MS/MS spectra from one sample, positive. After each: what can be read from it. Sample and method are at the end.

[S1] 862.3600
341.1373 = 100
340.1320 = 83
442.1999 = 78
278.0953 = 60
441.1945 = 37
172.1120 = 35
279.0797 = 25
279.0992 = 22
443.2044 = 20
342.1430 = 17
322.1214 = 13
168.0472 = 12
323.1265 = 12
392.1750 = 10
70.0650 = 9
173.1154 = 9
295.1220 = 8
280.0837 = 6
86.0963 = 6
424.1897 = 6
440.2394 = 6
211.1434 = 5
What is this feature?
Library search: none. No confident formula. By mass alone: 172.1120 C12H14N+, 86.0963 C5H12N+, 70.0650 C4H8N+. tR 7.7 min.

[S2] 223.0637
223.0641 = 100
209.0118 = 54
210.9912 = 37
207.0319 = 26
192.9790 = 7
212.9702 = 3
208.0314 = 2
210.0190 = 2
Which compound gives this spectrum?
Likely metal adduct ion. tR 7.8 min.

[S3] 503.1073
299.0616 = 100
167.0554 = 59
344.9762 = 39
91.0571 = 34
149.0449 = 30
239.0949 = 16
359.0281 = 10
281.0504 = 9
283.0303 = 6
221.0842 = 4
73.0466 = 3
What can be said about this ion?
Likely siloxane background ion. tR 7.9 min.

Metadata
Source: Cyanobacteria
Acquired on: LTQ Orbitrap Elite
Preparation in this study: LTQ Orbitrap Elite, high-resolution Orbitrap readout; targeted and DDA MS2 and MS3 with HCD and CID fragmentation.
Method: MS2 CID and HCD
Material: toronamide
Run type: standard
Title: Toronamide high-resolution MS2 and MS3
MassIVE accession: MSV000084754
